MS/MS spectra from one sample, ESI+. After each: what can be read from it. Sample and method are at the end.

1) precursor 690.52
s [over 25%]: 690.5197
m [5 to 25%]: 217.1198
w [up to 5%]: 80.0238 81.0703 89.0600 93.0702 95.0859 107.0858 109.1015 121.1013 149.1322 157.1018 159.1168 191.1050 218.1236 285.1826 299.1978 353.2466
Small ions: 159.1168 C12H15+, 157.1018 C12H13+, 149.1322 C11H17+, 109.1015 C8H13+, 107.0858 C8H11+, 95.0859 C7H11+, 93.0702 C7H9+, 89.0600 C4H9O2+, 81.0703 C6H9+. Observed at 519 s.

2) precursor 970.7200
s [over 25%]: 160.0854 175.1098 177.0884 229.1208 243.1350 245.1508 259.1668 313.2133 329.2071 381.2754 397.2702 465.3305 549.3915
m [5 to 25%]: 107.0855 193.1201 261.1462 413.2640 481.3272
Small ions: 107.0855 C8H11+. Observed at 520 s.

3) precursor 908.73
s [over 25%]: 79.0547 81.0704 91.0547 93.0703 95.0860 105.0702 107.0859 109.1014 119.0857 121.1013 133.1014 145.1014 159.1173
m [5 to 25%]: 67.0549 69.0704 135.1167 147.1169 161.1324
Small ions: 161.1324 C12H17+, 159.1173 C12H15+, 147.1169 C11H15+, 145.1014 C11H13+, 119.0857 C9H11+, 109.1014 C8H13+, 107.0859 C8H11+, 105.0702 C8H9+, 95.0860 C7H11+, 93.0703 C7H9+, 91.0547 C7H7+, 81.0704 C6H9+, 79.0547 C6H7+, 69.0704 C5H9+. Observed at 536 s.

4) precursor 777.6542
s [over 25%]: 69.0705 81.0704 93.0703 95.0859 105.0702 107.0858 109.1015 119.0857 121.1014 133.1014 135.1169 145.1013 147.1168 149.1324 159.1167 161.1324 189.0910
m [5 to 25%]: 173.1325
Small ions: 173.1325 C13H17+, 161.1324 C12H17+, 159.1167 C12H15+, 149.1324 C11H17+, 147.1168 C11H15+, 145.1013 C11H13+, 119.0857 C9H11+, 109.1015 C8H13+, 107.0858 C8H11+, 105.0702 C8H9+, 95.0859 C7H11+, 93.0703 C7H9+, 81.0704 C6H9+, 69.0705 C5H9+. Observed at 537 s.

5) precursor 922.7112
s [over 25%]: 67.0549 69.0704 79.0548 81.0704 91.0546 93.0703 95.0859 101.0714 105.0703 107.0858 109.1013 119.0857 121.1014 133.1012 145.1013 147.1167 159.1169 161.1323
Small ions: 161.1323 C12H17+, 159.1169 C12H15+, 147.1167 C11H15+, 145.1013 C11H13+, 119.0857 C9H11+, 109.1013 C8H13+, 107.0858 C8H11+, 105.0703 C8H9+, 101.0714 C4H9N2O+, 95.0859 C7H11+, 93.0703 C7H9+, 91.0546 C7H7+, 81.0704 C6H9+, 79.0548 C6H7+, 69.0704 C5H9+, 67.0549 C5H7+. Observed at 537 s.

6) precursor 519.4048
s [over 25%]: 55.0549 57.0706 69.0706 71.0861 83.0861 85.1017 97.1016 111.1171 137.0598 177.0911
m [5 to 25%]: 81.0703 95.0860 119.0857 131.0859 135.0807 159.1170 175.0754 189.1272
Small ions: 159.1170 C12H15+, 135.0807 C9H11O+, 131.0859 C10H11+, 119.0857 C9H11+, 111.1171 C8H15+, 97.1016 C7H13+, 95.0860 C7H11+, 85.1017 C6H13+, 83.0861 C6H11+, 81.0703 C6H9+, 71.0861 C5H11+, 69.0706 C5H9+. Observed at 540 s.

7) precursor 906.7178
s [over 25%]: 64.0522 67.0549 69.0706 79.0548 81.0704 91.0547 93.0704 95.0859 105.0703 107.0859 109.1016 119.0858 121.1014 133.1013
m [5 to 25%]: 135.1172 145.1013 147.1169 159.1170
Small ions: 159.1170 C12H15+, 147.1169 C11H15+, 145.1013 C11H13+, 119.0858 C9H11+, 109.1016 C8H13+, 107.0859 C8H11+, 105.0703 C8H9+, 95.0859 C7H11+, 93.0704 C7H9+, 91.0547 C7H7+, 81.0704 C6H9+, 79.0548 C6H7+. Observed at 545 s.

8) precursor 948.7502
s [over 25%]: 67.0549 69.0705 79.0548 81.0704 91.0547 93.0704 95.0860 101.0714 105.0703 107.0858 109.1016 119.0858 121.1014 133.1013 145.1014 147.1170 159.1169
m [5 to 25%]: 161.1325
Small ions: 161.1325 C12H17+, 159.1169 C12H15+, 147.1170 C11H15+, 145.1014 C11H13+, 119.0858 C9H11+, 109.1016 C8H13+, 107.0858 C8H11+, 105.0703 C8H9+, 101.0714 C4H9N2O+, 95.0860 C7H11+, 93.0704 C7H9+, 91.0547 C7H7+, 81.0704 C6H9+, 79.0548 C6H7+, 69.0705 C5H9+, 67.0549 C5H7+. Observed at 551 s.

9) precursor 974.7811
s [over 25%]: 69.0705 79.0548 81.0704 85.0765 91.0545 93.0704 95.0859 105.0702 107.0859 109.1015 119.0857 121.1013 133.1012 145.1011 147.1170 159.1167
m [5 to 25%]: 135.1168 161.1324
Small ions: 161.1324 C12H17+, 159.1167 C12H15+, 147.1170 C11H15+, 145.1011 C11H13+, 119.0857 C9H11+, 109.1015 C8H13+, 107.0859 C8H11+, 105.0702 C8H9+, 95.0859 C7H11+, 93.0704 C7H9+, 91.0545 C7H7+, 85.0765 C4H9N2+, 81.0704 C6H9+, 79.0548 C6H7+, 69.0705 C5H9+. Observed at 556 s.

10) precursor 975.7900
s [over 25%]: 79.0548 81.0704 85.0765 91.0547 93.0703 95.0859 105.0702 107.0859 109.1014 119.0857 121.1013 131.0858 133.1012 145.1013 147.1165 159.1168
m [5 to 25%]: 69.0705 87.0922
Small ions: 159.1168 C12H15+, 147.1165 C11H15+, 145.1013 C11H13+, 131.0858 C10H11+, 119.0857 C9H11+, 109.1014 C8H13+, 107.0859 C8H11+, 105.0702 C8H9+, 95.0859 C7H11+, 93.0703 C7H9+, 91.0547 C7H7+, 87.0922 C4H11N2+, 85.0765 C4H9N2+, 81.0704 C6H9+, 79.0548 C6H7+, 69.0705 C5H9+. Observed at 557 s.

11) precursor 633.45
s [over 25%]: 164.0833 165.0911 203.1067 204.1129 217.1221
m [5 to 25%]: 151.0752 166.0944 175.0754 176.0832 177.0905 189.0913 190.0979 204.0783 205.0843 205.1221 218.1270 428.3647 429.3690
No confident match or formula. Observed at 571 s.

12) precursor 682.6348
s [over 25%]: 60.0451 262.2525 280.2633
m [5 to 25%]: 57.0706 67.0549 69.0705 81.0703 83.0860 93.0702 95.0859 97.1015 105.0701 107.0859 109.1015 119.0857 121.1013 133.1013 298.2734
Small ions: 119.0857 C9H11+, 109.1015 C8H13+, 107.0859 C8H11+, 105.0701 C8H9+, 97.1015 C7H13+, 95.0859 C7H11+, 93.0702 C7H9+, 83.0860 C6H11+, 81.0703 C6H9+, 69.0705 C5H9+, 67.0549 C5H7+. Observed at 591 s.

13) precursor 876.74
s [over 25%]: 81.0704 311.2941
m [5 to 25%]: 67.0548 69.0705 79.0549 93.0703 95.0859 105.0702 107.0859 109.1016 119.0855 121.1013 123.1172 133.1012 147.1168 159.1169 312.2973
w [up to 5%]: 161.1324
Small ions: 159.1169 C12H15+, 147.1168 C11H15+, 123.1172 C9H15+, 119.0855 C9H11+, 109.1016 C8H13+, 107.0859 C8H11+, 105.0702 C8H9+, 95.0859 C7H11+, 93.0703 C7H9+, 81.0704 C6H9+, 79.0549 C6H7+, 69.0705 C5H9+, 67.0548 C5H7+. Observed at 592 s.

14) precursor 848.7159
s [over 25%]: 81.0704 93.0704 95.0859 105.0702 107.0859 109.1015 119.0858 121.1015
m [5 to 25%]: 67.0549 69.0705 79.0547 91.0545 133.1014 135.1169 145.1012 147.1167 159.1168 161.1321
Small ions: 159.1168 C12H15+, 147.1167 C11H15+, 145.1012 C11H13+, 119.0858 C9H11+, 109.1015 C8H13+, 107.0859 C8H11+, 105.0702 C8H9+, 95.0859 C7H11+, 93.0704 C7H9+, 91.0545 C7H7+, 81.0704 C6H9+, 79.0547 C6H7+, 69.0705 C5H9+. Observed at 593 s.

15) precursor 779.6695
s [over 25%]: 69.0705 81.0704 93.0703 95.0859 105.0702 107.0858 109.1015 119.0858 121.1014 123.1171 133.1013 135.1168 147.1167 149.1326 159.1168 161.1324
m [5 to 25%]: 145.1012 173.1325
Small ions: 173.1325 C13H17+, 161.1324 C12H17+, 159.1168 C12H15+, 149.1326 C11H17+, 147.1167 C11H15+, 145.1012 C11H13+, 123.1171 C9H15+, 119.0858 C9H11+, 109.1015 C8H13+, 107.0858 C8H11+, 105.0702 C8H9+, 95.0859 C7H11+, 93.0703 C7H9+, 81.0704 C6H9+, 69.0705 C5H9+. Observed at 602 s.

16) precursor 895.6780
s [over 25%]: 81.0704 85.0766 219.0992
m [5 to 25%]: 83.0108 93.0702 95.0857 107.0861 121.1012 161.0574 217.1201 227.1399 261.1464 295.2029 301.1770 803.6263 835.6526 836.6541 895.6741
Small ions: 107.0861 C8H11+, 95.0857 C7H11+, 93.0702 C7H9+, 85.0766 C4H9N2+, 81.0704 C6H9+. Observed at 634 s.

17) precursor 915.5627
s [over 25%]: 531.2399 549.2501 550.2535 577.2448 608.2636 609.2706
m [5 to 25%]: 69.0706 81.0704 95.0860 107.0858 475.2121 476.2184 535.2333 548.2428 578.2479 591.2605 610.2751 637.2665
Small ions: 107.0858 C8H11+, 95.0860 C7H11+, 81.0704 C6H9+. Observed at 645 s.

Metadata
Sample origin: Euphorbiaceae
Acquired on: Q-Exactive Plus
Preparation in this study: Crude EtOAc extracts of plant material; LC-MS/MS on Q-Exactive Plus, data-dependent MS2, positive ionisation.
Material: plant crude extract
Extract: ethyl acetate
Setting: New Caledonia
Method: Q-Exactive Plus, ddMS2, positive mode
Dataset: New Caledonian Euphorbiaceae part2
Repository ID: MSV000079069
